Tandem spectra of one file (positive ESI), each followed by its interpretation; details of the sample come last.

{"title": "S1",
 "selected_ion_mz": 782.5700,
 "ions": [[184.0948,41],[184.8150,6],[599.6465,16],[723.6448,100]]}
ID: Tentative composition C44H81NO8P+. Some main peaks are unassigned, so the spectrum may be mixed. Eluted at 54.9 min.

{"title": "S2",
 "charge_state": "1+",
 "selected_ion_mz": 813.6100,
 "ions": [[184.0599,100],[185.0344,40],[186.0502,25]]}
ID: Tentative composition C45H86N2O8P+. Eluted at 54.7 min.
Fragment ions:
  184.0599 C8H10NO4+

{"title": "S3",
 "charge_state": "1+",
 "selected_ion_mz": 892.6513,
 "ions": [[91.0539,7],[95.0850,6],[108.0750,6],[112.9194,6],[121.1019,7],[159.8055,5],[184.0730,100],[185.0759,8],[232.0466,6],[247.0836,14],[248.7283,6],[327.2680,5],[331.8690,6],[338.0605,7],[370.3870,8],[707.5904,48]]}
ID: Small ions: 121.1019 C9H13+, 91.0539 C7H7+. Eluted at 53.7 min.

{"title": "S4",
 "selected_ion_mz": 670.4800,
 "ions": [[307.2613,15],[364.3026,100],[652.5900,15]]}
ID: The ion is C37H69NO7P+. This scan alone may not settle the call. Eluted at 51.0 min.
Fragment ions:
  364.3026 C26H38N+
  307.2613 C20H35O2+

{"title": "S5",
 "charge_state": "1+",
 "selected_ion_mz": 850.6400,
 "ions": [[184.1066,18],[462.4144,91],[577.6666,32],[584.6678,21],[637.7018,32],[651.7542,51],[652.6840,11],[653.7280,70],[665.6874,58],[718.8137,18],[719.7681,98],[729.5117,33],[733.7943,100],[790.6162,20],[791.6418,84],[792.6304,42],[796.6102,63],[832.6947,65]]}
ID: Losses from the precursor: 3 H2O to 796.6102, C2H4O2 to 790.6162. Eluted at 54.1 min.

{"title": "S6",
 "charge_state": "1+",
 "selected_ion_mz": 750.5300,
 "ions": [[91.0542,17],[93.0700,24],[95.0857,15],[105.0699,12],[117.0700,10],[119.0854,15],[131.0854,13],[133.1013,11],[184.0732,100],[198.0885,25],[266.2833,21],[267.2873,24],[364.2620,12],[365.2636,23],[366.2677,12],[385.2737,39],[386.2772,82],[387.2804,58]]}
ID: Small ions: 133.1013 C10H13+, 131.0854 C10H11+, 119.0854 C9H11+, 117.0700 C9H9+, 105.0699 C8H9+, 95.0857 C7H11+, 93.0700 C7H9+, 91.0542 C7H7+. Eluted at 54.3 min.

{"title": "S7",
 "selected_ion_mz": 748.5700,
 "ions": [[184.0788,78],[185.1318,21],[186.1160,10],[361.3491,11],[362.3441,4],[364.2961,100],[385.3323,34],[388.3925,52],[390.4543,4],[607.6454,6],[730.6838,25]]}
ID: Tentative composition C44H78NO8+. Eluted at 54.0 min.
Fragment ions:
  388.3925 C27H50N+
  385.3323 C23H45O4+
  364.2961 C23H40O3+•
  362.3441 C24H44NO+
  361.3491 C25H45O+
  185.1318 C14H17+

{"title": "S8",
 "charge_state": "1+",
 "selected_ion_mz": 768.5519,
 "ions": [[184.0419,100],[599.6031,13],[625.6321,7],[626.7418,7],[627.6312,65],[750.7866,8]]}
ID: Tentative composition C43H79NO8P+. Eluted at 51.0 min.

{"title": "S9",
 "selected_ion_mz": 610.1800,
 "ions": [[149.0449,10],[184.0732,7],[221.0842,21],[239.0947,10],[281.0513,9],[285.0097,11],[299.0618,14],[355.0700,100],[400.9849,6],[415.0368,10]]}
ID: Likely siloxane background ion. This scan alone may not settle the call. Eluted at 52.8 min.

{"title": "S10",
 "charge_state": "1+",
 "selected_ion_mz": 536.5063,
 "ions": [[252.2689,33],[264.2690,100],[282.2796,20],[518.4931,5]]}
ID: Tentatively the lipid Cer 34:2;O2 (C34H65NO3, [M+H]+). Eluted at 53.9 min.
Fragment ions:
  518.4931 C34H64NO2+ (H2O lost)
  282.2796 C18H36NO+
  264.2690 C18H34N+
  252.2689 C17H34N+

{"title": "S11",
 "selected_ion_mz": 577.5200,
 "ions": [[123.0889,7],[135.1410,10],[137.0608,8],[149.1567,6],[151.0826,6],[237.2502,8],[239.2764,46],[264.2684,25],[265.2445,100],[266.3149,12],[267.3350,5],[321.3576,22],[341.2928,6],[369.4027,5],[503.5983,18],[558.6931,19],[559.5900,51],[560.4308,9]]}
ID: The ion is C37H69O4+. This scan alone may not settle the call. Eluted at 51.0 min.

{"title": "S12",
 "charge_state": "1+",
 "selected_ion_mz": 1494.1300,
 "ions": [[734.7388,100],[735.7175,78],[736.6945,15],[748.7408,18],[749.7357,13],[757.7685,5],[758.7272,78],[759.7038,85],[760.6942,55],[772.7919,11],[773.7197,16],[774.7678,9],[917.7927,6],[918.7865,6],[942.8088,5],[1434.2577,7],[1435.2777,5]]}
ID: Tentative composition C80H164N2NaO16P2+. Another ion of the same compound would help confirm this. Some main peaks are unassigned, so the spectrum may be mixed. Eluted at 54.6 min.

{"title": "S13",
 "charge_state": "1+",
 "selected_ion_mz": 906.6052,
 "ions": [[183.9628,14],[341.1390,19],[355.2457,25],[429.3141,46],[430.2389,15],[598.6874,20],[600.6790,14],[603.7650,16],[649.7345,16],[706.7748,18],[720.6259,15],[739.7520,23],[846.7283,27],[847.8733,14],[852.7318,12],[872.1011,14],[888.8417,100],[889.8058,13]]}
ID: Tentative composition C47H89NO13P+. Some main peaks are unassigned, so the spectrum may be mixed. Eluted at 50.7 min.

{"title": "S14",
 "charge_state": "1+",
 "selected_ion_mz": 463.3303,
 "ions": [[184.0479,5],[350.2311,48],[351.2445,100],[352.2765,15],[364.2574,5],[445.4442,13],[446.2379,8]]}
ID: [M+H]+ of C30H42N2O2; a weak lead is 1,4-bis(octylamino)anthracene-9,10-dione, CCCCCCCCNc1ccc(NCCCCCCCC)c2c1C(=O)c1ccccc1C2=O or something close to it. This scan alone may not settle the call. Eluted at 50.7 min.
Fragment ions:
  352.2765 C25H36O+•
  351.2445 C23H31N2O+
Candidates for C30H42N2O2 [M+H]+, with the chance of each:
  0.23 1,4-bis(octylamino)anthracene-9,10-dione, CCCCCCCCNc1ccc(NCCCCCCCC)c2c1C(=O)c1ccccc1C2=O
  0.23 1,4-bis(2-ethylhexylamino)anthracene-9,10-dione, CCCCC(CC)CNc1ccc(NCC(CC)CCCC)c2c1C(=O)c1ccccc1C2=O
  0.54 none of these

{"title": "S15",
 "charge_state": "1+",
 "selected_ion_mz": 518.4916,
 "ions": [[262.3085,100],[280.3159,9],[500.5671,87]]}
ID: The ion is C34H64NO2+. This scan alone may not settle the call. Some main peaks are unassigned, so the spectrum may be mixed. Eluted at 52.6 min.

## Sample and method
Source: Mus musculus; MERS coronavirus
Mass spectrometer: LTQ Orbitrap Velos
Preparation in this study: MPLEx chloroform/methanol extraction of lung homogenate; lipid (organic) phase analysed by LC-MS/MS on an LTQ Orbitrap Velos, positive mode, HSS T3 column.
Dose: 5x10^6 pfu
Material: lung
Time: day 7
Strain: C57BL/6J-hDPP4
Method: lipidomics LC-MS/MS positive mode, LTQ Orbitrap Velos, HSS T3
Treatment: icMERS-CoV MA1 infection, 5x10^6 pfu
Data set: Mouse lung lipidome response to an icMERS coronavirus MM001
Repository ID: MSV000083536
